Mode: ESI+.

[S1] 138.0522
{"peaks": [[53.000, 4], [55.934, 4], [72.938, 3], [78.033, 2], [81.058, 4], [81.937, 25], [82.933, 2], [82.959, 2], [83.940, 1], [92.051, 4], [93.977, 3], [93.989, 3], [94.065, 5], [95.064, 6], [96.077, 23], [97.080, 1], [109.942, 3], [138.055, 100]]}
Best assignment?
Ion formula probably C7H8NO2+. Observed at 0.1 min.

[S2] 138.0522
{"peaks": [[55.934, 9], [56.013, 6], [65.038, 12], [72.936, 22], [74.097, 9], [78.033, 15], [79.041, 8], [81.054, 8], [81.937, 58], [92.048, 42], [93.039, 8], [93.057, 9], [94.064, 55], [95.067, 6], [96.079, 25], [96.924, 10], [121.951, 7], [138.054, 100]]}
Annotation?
By mass alone: 56.013 C2H2NO+. Formula: undetermined. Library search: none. Observed at 0.1 min.

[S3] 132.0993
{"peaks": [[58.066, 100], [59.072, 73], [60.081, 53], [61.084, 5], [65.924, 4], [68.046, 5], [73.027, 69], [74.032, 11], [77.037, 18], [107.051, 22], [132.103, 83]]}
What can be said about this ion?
Mass differences fit C3H9N to 73.027. By mass alone: 73.027 C3H5O2+, 60.081 C3H10N+, 58.066 C3H8N+. Formula: undetermined. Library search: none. Observed at 0.2 min.

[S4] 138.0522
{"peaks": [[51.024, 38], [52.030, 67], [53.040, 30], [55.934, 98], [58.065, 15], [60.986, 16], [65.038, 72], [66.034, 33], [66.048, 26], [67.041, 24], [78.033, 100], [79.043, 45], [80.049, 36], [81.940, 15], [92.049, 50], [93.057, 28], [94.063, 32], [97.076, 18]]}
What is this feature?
Ion formula probably C5H9NNaO2+. A better scan would help confirm this. Observed at 0.3 min.
Peak assignments: 94.063 C4H9NNa+ | 80.049 C5H6N+ | 78.033 C5H4N+ | 66.034 C4H4N+ | 65.038 C5H5+ | 58.065 C3H8N+ | 51.024 C4H3+

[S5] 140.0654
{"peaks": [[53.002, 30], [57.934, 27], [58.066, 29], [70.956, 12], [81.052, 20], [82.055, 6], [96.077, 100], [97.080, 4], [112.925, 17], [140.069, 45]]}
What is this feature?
Mass differences fit CO2 to 96.077. Formula: undetermined. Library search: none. Observed at 0.3 min.

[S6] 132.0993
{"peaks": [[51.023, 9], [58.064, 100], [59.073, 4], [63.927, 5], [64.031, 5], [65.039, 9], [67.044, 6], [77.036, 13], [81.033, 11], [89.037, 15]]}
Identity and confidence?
By mass alone: 58.064 C3H8N+. Formula: undetermined. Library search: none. Observed at 0.3 min.

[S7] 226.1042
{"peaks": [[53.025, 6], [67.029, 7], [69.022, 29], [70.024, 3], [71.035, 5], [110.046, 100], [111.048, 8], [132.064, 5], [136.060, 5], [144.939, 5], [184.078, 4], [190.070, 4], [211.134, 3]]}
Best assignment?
Ion formula probably C11H16NO4+. A better scan would help confirm this. Observed at 0.4 min.
Peak assignments: 136.060 C4H10NO4+ | 132.064 C5H10NO3+ | 110.046 C2H8NO4+

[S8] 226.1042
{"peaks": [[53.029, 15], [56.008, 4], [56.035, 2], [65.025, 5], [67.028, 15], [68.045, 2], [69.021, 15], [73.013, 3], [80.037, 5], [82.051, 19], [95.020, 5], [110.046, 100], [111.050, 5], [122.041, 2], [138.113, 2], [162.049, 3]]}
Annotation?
Ion formula probably C11H16NO4+. A better scan would help confirm this. Observed at 0.4 min.

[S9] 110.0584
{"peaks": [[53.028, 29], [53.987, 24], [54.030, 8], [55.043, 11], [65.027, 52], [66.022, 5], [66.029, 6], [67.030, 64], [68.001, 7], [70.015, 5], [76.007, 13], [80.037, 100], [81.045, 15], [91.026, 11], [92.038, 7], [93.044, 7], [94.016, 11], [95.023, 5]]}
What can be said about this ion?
Ion formula C6H8NO+; adduct and structure open. A better scan would help confirm this. Much of the strong signal is not assigned to this ion. Observed at 0.4 min.

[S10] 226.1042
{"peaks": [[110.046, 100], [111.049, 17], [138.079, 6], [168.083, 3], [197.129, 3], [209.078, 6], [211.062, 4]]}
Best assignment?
Ion formula probably C11H16NO4+. A better scan would help confirm this. Observed at 0.4 min.

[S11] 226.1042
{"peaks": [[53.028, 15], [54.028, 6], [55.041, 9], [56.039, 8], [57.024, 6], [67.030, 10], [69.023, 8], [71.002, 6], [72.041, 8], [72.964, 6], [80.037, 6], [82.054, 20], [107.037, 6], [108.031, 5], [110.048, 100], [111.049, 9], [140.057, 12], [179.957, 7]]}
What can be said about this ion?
Ion formula probably C11H16NO4+. A better scan would help confirm this. Much of the strong signal is not assigned to this ion. Observed at 0.4 min.

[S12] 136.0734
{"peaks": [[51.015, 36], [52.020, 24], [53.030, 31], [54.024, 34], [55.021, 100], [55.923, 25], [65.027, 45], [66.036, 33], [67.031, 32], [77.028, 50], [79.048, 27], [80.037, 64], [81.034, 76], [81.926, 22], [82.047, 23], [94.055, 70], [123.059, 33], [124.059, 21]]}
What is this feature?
Formula: undetermined. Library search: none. Observed at 0.4 min.

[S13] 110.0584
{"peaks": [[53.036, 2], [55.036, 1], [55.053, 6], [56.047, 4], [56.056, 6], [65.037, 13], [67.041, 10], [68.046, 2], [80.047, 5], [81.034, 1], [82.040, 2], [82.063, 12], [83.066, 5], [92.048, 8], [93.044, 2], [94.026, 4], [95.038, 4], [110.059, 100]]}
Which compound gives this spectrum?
Ion formula C6H8NO+; adduct and structure open. A better scan would help confirm this. Observed at 0.5 min.

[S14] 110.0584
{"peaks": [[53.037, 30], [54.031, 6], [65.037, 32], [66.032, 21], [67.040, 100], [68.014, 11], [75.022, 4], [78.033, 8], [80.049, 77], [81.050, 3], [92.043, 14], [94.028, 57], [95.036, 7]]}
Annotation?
Ion C6H8NO+, likely [M+H]+ of C6H7NO; structure open. A better scan would help confirm this. Observed at 0.5 min.
Chance of each structure for C6H7NO [M+H]+: 6-Methyl-3-hydroxypyridine, Cc1ccc(O)cn1, p=0.32 | other, p=0.68
Peak assignments: 94.028 C5H4NO+ | 80.049 C5H6N+ | 78.033 C5H4N+ | 68.014 C3H2NO+ | 65.037 C5H5+ | 53.037 C4H5+

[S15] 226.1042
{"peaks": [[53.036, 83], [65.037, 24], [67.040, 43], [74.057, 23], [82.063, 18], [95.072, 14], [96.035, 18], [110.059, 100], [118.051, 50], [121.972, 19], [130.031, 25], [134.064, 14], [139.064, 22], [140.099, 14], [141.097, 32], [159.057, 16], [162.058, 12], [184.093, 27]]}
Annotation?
Ion formula probably C11H16NO4+. A better scan would help confirm this. Observed at 0.5 min.

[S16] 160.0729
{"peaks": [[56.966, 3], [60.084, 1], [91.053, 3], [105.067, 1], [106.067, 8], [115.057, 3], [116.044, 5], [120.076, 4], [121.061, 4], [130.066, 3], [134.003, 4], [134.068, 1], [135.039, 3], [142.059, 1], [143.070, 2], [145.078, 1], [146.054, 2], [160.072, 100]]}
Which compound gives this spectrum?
Ion formula probably C8H11NNaO+. A better scan would help confirm this. Observed at 0.5 min.

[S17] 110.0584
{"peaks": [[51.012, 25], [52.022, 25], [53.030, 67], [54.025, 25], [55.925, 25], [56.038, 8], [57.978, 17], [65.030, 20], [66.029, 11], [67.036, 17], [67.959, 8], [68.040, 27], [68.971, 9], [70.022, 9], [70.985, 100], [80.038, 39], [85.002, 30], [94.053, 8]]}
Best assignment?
Ion formula probably C6H8NO+. A better scan would help confirm this. Much of the strong signal is not assigned to this ion. Observed at 0.6 min.

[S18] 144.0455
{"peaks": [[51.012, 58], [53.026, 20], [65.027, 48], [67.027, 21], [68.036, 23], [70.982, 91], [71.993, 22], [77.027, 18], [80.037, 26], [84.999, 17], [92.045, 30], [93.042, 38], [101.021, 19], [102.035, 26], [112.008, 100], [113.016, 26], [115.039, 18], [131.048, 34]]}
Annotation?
Mass differences fit C2H2O to 102.035. By mass alone: 67.027 C3H3N2+. Formula: undetermined. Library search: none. Observed at 0.7 min.

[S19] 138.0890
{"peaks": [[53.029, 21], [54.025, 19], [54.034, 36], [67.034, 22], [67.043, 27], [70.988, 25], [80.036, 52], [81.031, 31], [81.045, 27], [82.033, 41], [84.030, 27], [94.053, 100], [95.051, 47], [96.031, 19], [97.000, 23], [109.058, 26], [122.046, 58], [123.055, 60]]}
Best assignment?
By mass alone: 81.045 C4H5N2+. Formula: undetermined. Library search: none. Observed at 0.7 min.

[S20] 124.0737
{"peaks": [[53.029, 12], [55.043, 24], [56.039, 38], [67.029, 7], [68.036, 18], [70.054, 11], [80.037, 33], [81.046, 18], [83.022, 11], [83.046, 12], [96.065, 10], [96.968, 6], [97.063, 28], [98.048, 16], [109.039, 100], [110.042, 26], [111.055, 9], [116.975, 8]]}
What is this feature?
Mass differences fit HCN to 97.063. By mass alone: 67.029 C3H3N2+. Formula: undetermined. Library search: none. Observed at 0.7 min.

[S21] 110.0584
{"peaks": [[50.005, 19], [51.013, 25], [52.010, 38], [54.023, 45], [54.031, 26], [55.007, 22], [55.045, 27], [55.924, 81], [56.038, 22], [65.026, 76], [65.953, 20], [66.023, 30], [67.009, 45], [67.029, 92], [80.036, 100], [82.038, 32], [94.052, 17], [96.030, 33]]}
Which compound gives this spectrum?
Ion formula probably C6H8NO+. A better scan would help confirm this. Much of the strong signal is not assigned to this ion. Observed at 0.7 min.

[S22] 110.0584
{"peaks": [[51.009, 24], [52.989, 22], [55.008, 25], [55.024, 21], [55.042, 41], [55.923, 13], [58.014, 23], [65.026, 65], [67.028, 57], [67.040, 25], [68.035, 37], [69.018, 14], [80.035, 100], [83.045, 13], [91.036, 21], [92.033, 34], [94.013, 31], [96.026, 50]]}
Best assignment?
Ion formula probably C6H8NO+. A better scan would help confirm this. Much of the strong signal is not assigned to this ion. Observed at 0.7 min.

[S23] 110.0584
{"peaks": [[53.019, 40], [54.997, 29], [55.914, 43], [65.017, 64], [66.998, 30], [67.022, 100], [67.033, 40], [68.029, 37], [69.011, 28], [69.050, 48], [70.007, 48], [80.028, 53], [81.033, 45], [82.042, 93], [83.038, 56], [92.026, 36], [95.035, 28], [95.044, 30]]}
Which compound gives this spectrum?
Ion formula probably C6H8NO+. A better scan would help confirm this. Observed at 0.7 min.

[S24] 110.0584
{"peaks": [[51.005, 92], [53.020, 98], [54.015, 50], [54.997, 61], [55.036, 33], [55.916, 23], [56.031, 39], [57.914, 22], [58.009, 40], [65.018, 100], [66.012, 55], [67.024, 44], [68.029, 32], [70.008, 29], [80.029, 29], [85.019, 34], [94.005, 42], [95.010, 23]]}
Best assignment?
Ion formula probably C6H8NO+. A better scan would help confirm this. Much of the strong signal is not assigned to this ion. Observed at 0.7 min.

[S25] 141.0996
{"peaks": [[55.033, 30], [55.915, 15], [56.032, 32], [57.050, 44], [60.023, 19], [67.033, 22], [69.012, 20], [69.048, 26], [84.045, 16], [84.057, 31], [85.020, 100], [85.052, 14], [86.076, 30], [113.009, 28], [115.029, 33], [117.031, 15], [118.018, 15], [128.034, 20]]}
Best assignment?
Formula: undetermined. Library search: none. Observed at 0.8 min.

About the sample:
Organism or sample type: Antarctic bacteria
MS platform: Agilent QTOF
Treatment: sodium nitroprusside (SNP)
Title: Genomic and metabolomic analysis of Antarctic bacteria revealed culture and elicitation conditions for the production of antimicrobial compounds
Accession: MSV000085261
